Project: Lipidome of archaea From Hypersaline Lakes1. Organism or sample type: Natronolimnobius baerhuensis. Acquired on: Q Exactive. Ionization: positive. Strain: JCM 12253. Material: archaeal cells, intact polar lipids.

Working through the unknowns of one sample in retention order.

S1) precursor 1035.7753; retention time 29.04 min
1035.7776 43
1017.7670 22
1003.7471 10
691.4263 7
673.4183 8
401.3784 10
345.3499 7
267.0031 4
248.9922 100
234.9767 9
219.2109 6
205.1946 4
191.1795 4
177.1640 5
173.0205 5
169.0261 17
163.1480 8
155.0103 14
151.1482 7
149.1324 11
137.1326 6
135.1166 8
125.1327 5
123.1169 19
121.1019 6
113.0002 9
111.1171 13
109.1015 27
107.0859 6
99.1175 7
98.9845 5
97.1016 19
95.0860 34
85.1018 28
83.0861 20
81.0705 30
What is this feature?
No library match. No formula scored well. Precursor loses H2O to 1017.7670. Low-mass fragments fit 137.1326 C10H17+, 125.1327 C9H17+, 123.1169 C9H15+, 121.1019 C9H13+, 111.1171 C8H15+, 109.1015 C8H13+, 107.0859 C8H11+, 99.1175 C7H15+, 97.1016 C7H13+, 95.0860 C7H11+, 85.1018 C6H13+, 83.0861 C6H11+, 81.0705 C6H9+.

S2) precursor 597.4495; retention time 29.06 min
597.4476 43 C31H66O8P+ precursor
467.2592 4
443.5435 7
443.3150 7 C21H48O7P+ (loss of C10H18O)
398.8582 5
325.9897 5
325.7003 7
310.0892 5
247.0568 11
197.0979 5 C14H13O+
173.0210 100 C3H10O6P+
155.0102 6 C3H8O5P+
127.1470 5
113.1324 7 C8H17+
111.1172 6 C8H15+
110.0193 4
99.1172 13 C7H15+
98.9846 66 H4O4P+
97.1018 7 C7H13+
85.1019 35 C6H13+
83.0861 5 C6H11+
71.0863 43 C5H11+
61.8854 4
57.0708 40 C4H9+
51.0692 4
Annotation?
Likely formula C31H65O8P ([M+H]+, ion C31H66O8P+). (p = 0.96)

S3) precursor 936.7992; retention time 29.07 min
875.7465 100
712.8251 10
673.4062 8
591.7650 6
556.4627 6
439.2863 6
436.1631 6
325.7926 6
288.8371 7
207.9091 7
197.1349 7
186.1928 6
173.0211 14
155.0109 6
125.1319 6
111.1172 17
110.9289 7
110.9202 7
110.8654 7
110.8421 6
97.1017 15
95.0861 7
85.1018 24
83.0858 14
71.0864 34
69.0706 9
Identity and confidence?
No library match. No formula scored well. Low-mass fragments fit 111.1172 C8H15+, 97.1017 C7H13+, 95.0861 C7H11+, 85.1018 C6H13+, 83.0858 C6H11+, 69.0706 C5H9+.

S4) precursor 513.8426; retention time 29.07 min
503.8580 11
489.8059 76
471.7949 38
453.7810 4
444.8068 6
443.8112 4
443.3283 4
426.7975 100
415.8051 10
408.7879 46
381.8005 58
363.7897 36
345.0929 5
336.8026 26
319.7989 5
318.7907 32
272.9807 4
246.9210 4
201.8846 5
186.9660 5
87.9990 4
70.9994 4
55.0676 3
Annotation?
Likely inorganic or metal-containing ion. (p = 0.80)

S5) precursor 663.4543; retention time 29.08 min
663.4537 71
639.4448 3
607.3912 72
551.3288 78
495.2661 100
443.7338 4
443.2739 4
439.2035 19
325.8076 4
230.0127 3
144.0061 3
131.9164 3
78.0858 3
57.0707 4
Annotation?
[M+H]+ of C42H63O4P, probably Tris(2,4-di-tert-butylphenyl)phosphate, CC(C)(C)c1ccc(OP(=O)(Oc2ccc(C(C)(C)C)cc2C(C)(C)C)Oc2ccc(C(C)(C)C)cc2C(C)(C)C)c(C(C)(C)C)c1.

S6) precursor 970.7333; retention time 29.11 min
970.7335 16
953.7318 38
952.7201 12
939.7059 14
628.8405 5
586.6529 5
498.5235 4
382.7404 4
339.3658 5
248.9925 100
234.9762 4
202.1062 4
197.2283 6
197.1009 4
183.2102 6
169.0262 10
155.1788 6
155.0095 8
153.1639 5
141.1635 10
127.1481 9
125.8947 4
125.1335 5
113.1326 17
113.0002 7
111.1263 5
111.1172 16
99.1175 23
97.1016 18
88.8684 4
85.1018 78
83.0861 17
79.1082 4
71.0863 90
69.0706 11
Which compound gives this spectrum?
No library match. No formula scored well. Low-mass fragments fit 125.1335 C9H17+, 113.1326 C8H17+, 111.1172 C8H15+, 99.1175 C7H15+, 97.1016 C7H13+, 85.1018 C6H13+, 83.0861 C6H11+, 71.0863 C5H11+, 69.0706 C5H9+.

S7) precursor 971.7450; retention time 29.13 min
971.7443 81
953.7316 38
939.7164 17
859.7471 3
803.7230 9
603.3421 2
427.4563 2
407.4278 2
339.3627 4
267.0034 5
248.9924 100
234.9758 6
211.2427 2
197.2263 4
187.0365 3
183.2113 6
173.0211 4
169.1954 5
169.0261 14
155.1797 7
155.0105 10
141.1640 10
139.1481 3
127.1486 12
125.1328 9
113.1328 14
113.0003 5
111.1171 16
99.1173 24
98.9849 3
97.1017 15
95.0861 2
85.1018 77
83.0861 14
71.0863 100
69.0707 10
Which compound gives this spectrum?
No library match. No formula scored well. Low-mass fragments fit 155.1797 C11H23+, 141.1640 C10H21+, 127.1486 C9H19+, 125.1328 C9H17+, 113.1328 C8H17+, 111.1171 C8H15+, 99.1173 C7H15+, 97.1017 C7H13+, 85.1018 C6H13+, 83.0861 C6H11+, 71.0863 C5H11+, 69.0707 C5H9+.

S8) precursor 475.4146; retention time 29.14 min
419.3519 3
205.1213 4
167.0704 30 C9H11O3+
163.1116 16 C11H15O+
149.0598 89 C9H9O2+
121.0650 3
110.8676 2
107.0495 100 C7H7O+
85.1020 7 C6H13+
71.0863 6 C5H11+
57.0708 8 C4H9+
What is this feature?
Likely octadecyl 3-(3-tert-butyl-4-hydroxyphenyl)propanoate, CCCCCCCCCCCCCCCCCCOC(=O)CCc1ccc(O)c(C(C)(C)C)c1 or a close isomer (C31H54O3, [M+H]+). Likely class: Fatty Acyls. (p = 0.71).
Candidates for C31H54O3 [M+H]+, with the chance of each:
  octadecyl 3-(3-tert-butyl-4-hydroxyphenyl)propanoate, CCCCCCCCCCCCCCCCCCOC(=O)CCc1ccc(O)c(C(C)(C)C)c1: 0.71
  tetradecyl 3-(3,5-ditert-butyl-4-hydroxyphenyl)propanoate, CCCCCCCCCCCCCCOC(=O)CCc1cc(C(C)(C)C)c(O)c(C(C)(C)C)c1: 0.04
  not listed: 0.25

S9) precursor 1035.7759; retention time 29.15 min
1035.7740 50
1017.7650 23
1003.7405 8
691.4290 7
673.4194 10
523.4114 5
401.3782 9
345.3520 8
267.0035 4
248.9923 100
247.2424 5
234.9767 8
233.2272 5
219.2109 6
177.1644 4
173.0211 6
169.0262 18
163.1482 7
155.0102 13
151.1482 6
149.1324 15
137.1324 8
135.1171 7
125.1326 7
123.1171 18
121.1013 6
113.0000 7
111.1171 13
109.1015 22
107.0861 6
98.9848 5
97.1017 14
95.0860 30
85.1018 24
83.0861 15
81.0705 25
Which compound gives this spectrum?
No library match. No formula scored well. Low-mass fragments fit 151.1482 C11H19+, 135.1171 C10H15+, 125.1326 C9H17+, 123.1171 C9H15+, 121.1013 C9H13+, 111.1171 C8H15+, 109.1015 C8H13+, 107.0861 C8H11+, 97.1017 C7H13+, 95.0860 C7H11+, 85.1018 C6H13+, 83.0861 C6H11+, 81.0705 C6H9+.

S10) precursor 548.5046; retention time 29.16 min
475.4150 26 C31H55O3+ (loss of C4H11N)
419.3519 59
219.1734 4
205.1226 5 C13H17O2+
167.0704 54 C9H11O3+
163.1116 11 C11H15O+
149.0597 100 C9H9O2+
121.0649 2
107.0495 75 C7H7O+
85.1016 4
71.0863 5 C5H11+
57.0707 6 C4H9+
What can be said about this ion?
Likely Irganox 1076, CCCCCCCCCCCCCCCCCCOC(=O)CCc1cc(C(C)(C)C)c(O)c(C(C)(C)C)c1 or a close isomer (C35H62O3, [M+NH4]+). (p = 0.73).
Candidates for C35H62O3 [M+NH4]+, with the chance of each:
  Irganox 1076, CCCCCCCCCCCCCCCCCCOC(=O)CCc1cc(C(C)(C)C)c(O)c(C(C)(C)C)c1: 0.73
  octadecyl 3-(2,3-ditert-butyl-4-hydroxyphenyl)propanoate, CCCCCCCCCCCCCCCCCCOC(=O)CCc1ccc(O)c(C(C)(C)C)c1C(C)(C)C: 0.05
  not listed: 0.22

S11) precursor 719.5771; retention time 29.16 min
719.5754 39 C51H75O2+ precursor
628.0184 5
597.6487 5
533.5078 6
457.3067 5
326.0557 5
295.1697 5 C20H23O2+
265.1236 5 C18H17O2+
256.1578 5
233.2269 6 C17H29+
227.1067 7 C15H15O2+
225.0908 8
189.1642 6 C14H21+
187.0753 100 C12H11O2+
179.1789 5
175.1476 8
163.1479 8 C12H19+
161.1316 4
151.1486 5 C11H19+
149.1324 11 C11H17+
135.1165 13 C10H15+
123.1171 11 C9H15+
121.1012 12 C9H13+
109.1014 12 C8H13+
107.0857 8 C8H11+
97.1018 6 C7H13+
95.0859 19 C7H11+
93.0701 5 C7H9+
83.0860 13 C6H11+
81.0706 22 C6H9+
70.9930 4
57.0550 4
57.0515 3
Best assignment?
Likely formula C51H74O2 ([M+H]+, ion C51H75O2+). Likely class: Prenol lipids. (p = 0.76).
Candidates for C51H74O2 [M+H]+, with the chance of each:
  Dihydromenaquinone-8, CC(C)=CCCC(C)=CCCC(C)=CCCC(C)=CCCC(C)=CCCC(C)=CCCC(C)CCCC(C)=CCC1=C(C)C(=O)c2ccccc2C1=O: 0.14
  not listed: 0.86

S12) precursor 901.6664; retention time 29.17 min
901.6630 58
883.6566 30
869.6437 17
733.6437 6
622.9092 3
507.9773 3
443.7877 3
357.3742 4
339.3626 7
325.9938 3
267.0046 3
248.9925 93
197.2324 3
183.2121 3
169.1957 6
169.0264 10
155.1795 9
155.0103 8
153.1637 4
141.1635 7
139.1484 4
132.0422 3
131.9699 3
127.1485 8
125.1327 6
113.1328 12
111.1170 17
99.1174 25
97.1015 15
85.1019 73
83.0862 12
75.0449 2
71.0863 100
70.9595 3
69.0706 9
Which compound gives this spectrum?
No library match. No formula scored well. Precursor loses CH4O to 869.6437. Low-mass fragments fit 169.1957 C12H25+, 155.1795 C11H23+, 127.1485 C9H19+, 125.1327 C9H17+, 113.1328 C8H17+, 111.1170 C8H15+, 99.1174 C7H15+, 97.1015 C7H13+, 85.1019 C6H13+, 83.0862 C6H11+, 71.0863 C5H11+, 69.0706 C5H9+.

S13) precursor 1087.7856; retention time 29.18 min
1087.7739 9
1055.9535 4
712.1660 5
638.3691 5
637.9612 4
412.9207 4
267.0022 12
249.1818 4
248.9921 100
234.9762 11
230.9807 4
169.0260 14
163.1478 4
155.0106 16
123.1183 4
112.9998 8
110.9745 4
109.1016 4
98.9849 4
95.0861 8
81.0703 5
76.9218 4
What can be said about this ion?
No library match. No formula scored well. Low-mass fragments fit 95.0861 C7H11+, 81.0703 C6H9+.

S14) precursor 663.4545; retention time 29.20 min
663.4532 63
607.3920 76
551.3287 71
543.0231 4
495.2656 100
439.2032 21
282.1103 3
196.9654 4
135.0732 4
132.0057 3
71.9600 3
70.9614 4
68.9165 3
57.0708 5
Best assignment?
[M+H]+ of C42H63O4P, probably Tris(2,4-di-tert-butylphenyl)phosphate, CC(C)(C)c1ccc(OP(=O)(Oc2ccc(C(C)(C)C)cc2C(C)(C)C)Oc2ccc(C(C)(C)C)cc2C(C)(C)C)c(C(C)(C)C)c1.

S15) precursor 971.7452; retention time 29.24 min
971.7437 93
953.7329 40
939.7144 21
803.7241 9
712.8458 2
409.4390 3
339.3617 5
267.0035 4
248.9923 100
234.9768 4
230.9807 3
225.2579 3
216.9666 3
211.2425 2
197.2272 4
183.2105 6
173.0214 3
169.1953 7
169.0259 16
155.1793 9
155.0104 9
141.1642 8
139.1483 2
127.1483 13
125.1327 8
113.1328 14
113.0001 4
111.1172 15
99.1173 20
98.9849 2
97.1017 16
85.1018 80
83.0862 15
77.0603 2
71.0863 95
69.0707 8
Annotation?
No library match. No formula scored well. Low-mass fragments fit 169.1953 C12H25+, 141.1642 C10H21+, 127.1483 C9H19+, 125.1327 C9H17+, 113.1328 C8H17+, 111.1172 C8H15+, 99.1173 C7H15+, 97.1017 C7H13+, 85.1018 C6H13+, 83.0862 C6H11+, 71.0863 C5H11+, 69.0707 C5H9+.

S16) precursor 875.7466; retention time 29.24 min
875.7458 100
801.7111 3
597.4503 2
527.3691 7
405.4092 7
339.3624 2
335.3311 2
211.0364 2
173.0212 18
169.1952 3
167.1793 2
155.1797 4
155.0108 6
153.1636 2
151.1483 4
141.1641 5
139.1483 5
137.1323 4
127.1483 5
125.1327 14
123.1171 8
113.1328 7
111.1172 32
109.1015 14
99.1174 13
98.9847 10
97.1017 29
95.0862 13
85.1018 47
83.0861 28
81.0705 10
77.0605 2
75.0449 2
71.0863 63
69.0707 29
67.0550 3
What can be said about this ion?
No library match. No formula scored well. Low-mass fragments fit 155.1797 C11H23+, 151.1483 C11H19+, 141.1641 C10H21+, 139.1483 C10H19+, 127.1483 C9H19+, 125.1327 C9H17+, 123.1171 C9H15+, 113.1328 C8H17+, 111.1172 C8H15+, 109.1015 C8H13+, 99.1174 C7H15+, 97.1017 C7H13+, 95.0862 C7H11+, 85.1018 C6H13+, 83.0861 C6H11+, 81.0705 C6H9+, 71.0863 C5H11+, 69.0707 C5H9+.
